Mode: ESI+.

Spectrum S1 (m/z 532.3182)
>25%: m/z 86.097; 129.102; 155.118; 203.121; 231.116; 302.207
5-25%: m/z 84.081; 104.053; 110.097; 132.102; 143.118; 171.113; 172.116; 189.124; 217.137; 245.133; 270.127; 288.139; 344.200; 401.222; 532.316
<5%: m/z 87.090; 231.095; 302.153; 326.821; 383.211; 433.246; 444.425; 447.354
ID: Small ions: 171.113 C8H15N2O2+, 155.118 C8H15N2O+, 143.118 C7H15N2O+, 132.102 C6H14NO2+, 129.102 C6H13N2O+, 110.097 C7H12N+, 86.097 C5H12N+, 84.081 C5H10N+. Possible markers: 86.097 (leucine or isoleucine immonium). Formula: undetermined. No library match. tR 176 s.

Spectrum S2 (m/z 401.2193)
>25%: m/z 86.097 [C5H12N+]; 302.150 [C16H20N3O3+ (C5H9NO lost)]
5-25%: m/z 116.071 [C5H10NO2+]; 127.087 [C6H11N2O+]; 159.092 [C10H11N2+]; 169.133 [C9H17N2O+]; 175.119 [C6H15N4O2+]; 181.024 [C7H5N2O4+]; 185.165 [C10H21N2O+]; 188.071 [C11H10NO2+]; 197.128 [C10H17N2O2+]; 205.097 [C11H13N2O2+ (C10H16N2O2 lost)]; 401.221 [C21H29N4O4+ (precursor)]
<5%: m/z 84.081; 98.060; 129.103 [C6H13N2O+]; 132.102; 170.060; 187.087; 189.124; 213.160; 256.147; 292.301
ID: Tentatively CC(C)C(N)C(=O)N1CCCC1C(=O)NC(Cc1c[nH]c2ccccc12)C(=O)O or a related isomer (C21H28N4O4, [M+H]+). tR 156 s.
Chance of each structure for C21H28N4O4 [M+H]+: 64% CC(C)C(N)C(=O)N1CCCC1C(=O)NC(Cc1c[nH]c2ccccc12)C(=O)O; 36% something else

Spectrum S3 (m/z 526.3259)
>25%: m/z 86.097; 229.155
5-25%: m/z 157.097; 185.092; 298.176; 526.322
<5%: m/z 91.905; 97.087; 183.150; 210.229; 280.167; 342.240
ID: Small ions: 157.097 C7H13N2O2+, 86.097 C5H12N+. Possible markers: 86.097 (leucine or isoleucine immonium). Formula candidates: C28H45N3NaO5+ (score 0.15, explains 88%). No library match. tR 158 s.

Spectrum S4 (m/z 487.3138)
>25%: m/z 86.097 [C5H12N+]; 132.102 [C6H14NO2+]; 261.145 [C11H21N2O5+]
5-25%: m/z 182.082 [C9H12NO3+]; 183.085; 198.113 [C10H16NO3+]; 199.181 [C11H23N2O+]; 227.176 [C12H23N2O2+]; 244.119 [C11H18NO5+]; 374.229 [C17H32N3O6+ (C6H11NO lost)]
<5%: m/z 84.045 [C4H6NO+]; 84.081; 109.065; 110.130; 129.103; 130.050 [C5H8NO3+]; 136.076 [C8H10NO+]; 159.194; 170.118; 196.871; 215.141; 222.832; 243.134; 262.136; 328.225; 416.160; 420.141; 479.378; 487.311 [C23H43N4O7+ (precursor)]
ID: Likely formula C23H42N4O7 ([M+H]+, ion C23H43N4O7+). This scan alone may not settle the call. tR 160 s.

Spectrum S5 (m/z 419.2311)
>25%: m/z 130.065 [C9H8N+]; 159.092 [C10H11N2+]; 260.141; 288.134 [C15H18N3O3+ (C6H13NO2 lost)]
5-25%: m/z 86.097 [C5H12N+]; 129.066 [C5H9N2O2+]; 132.081 [C9H10N+]; 132.102 [C6H14NO2+]; 144.081 [C10H10N+]; 170.060 [C11H8NO+]; 170.097 [C12H12N+]; 187.088 [C11H11N2O+]; 187.144 [C9H19N2O2+]; 197.108 [C13H13N2+]; 197.130 [C10H17N2O2+]; 215.118 [C13H15N2O+]; 216.114 [C12H14N3O+]; 233.150 [C10H21N2O4+ (C11H10N2O lost)]; 242.129 [C14H16N3O+ (C7H15NO4 lost)]; 243.113 [C14H15N2O2+ (C7H16N2O3 lost)]; 243.135 [C11H19N2O4+ (C10H12N2O lost)]; 271.107; 374.209; 384.191 [C21H26N3O4+ (H2O + NH3 lost)]; 401.219 [C21H29N4O4+ (H2O lost)]; 402.205
<5%: m/z 84.961; 112.087; 112.995; 158.085; 160.076 [C10H10NO+]; 169.133 [C9H17N2O+]; 199.087 [C12H11N2O+]; 253.098; 376.214; 377.420
ID: Tentatively CC(C)CC(NC(=O)C(NC(=O)C(N)Cc1c[nH]c2ccccc12)C(C)O)C(=O)O or a related isomer (C21H30N4O5, [M+H]+). tR 172 s.
Chance of each structure for C21H30N4O5 [M+H]+: 36% CC(C)CC(NC(=O)C(NC(=O)C(N)Cc1c[nH]c2ccccc12)C(C)O)C(=O)O; 7% CCC(C)C(NC(=O)C(NC(=O)C(N)Cc1c[nH]c2ccccc12)C(C)O)C(=O)O; 57% something else

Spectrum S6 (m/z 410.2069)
>25%: m/z 120.081 [C8H10N+]; 217.134 [C13H17N2O+ (C10H11NO3 lost)]; 245.129 [C14H17N2O2+ (C9H11NO2 lost)]; 263.140 [C14H19N2O3+ (C9H9NO lost)]
5-25%: m/z 84.081 [C5H10N+]; 86.097 [C5H12N+]; 166.087 [C9H12NO2+]; 313.154 [C18H21N2O3+ (C5H7NO lost)]; 410.206 [C23H28N3O4+ (precursor)]
<5%: m/z 407.263
ID: Tentatively Pro-Phe-Phe, O=C(O)C(Cc1ccccc1)NC(=O)C(Cc1ccccc1)NC(=O)C1CCCN1 or a related isomer (C23H27N3O4, [M+H]+). Likely class: Carboxylic acids and derivatives. tR 177 s.
Chance of each structure for C23H27N3O4 [M+H]+: 68% Pro-Phe-Phe, O=C(O)C(Cc1ccccc1)NC(=O)C(Cc1ccccc1)NC(=O)C1CCCN1; 32% something else

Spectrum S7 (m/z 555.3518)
>25%: m/z 86.097 [C5H12N+]; 143.118 [C7H15N2O+]; 215.139 [C10H19N2O3+]; 228.135 [C10H18N3O3+]
5-25%: m/z 171.113 [C8H15N2O2+]; 295.213; 313.224 [C15H29N4O3+]; 341.219 [C16H29N4O4+]
<5%: m/z 113.089; 211.181 [C12H23N2O+]; 239.176; 383.161; 472.931
ID: Tentative composition C26H47N6O7+. tR 171 s.

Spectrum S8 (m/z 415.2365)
>25%: m/z 86.097 [C5H12N+]; 302.150 [C16H20N3O3+ (C6H11NO lost)]
5-25%: m/z 141.102 [C7H13N2O+]; 183.149 [C10H19N2O+]; 188.071 [C11H10NO2+]; 199.181 [C11H23N2O+]; 205.098 [C11H13N2O2+]; 211.144 [C11H19N2O2+]; 227.175 [C12H23N2O2+ (C10H8N2O2 lost)]; 415.234 [C22H31N4O4+ (precursor)]
<5%: m/z 98.060; 116.071; 120.081; 125.071; 126.055; 129.102; 130.086; 132.081; 157.134; 159.092; 172.108; 185.129; 187.087; 231.169; 272.176; 285.192; 300.171
ID: Tentatively CC(C)CC(N)C(=O)N1CCCC1C(=O)NC(Cc1c[nH]c2ccccc12)C(=O)O or a related isomer (C22H30N4O4, [M+H]+). tR 166 s.
Chance of each structure for C22H30N4O4 [M+H]+: 25% CC(C)CC(N)C(=O)N1CCCC1C(=O)NC(Cc1c[nH]c2ccccc12)C(=O)O; 18% CCC(C)C(N)C(=O)N1CCCC1C(=O)NC(Cc1c[nH]c2ccccc12)C(=O)O; 57% something else

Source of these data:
Source: Bacillus subtilis
Instrument: Q Exactive
Title: Bacillus-Fungus interaction IV
Tags: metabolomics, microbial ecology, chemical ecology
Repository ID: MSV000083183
